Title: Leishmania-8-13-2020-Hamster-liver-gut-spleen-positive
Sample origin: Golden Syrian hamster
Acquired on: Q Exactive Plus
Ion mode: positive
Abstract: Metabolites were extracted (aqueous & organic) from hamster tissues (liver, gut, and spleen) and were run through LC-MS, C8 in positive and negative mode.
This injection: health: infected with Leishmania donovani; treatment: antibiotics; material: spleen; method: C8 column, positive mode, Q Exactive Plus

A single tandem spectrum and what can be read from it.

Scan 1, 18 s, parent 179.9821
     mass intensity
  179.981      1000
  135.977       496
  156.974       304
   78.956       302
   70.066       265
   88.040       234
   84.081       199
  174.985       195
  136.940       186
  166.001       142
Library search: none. No confident formula.
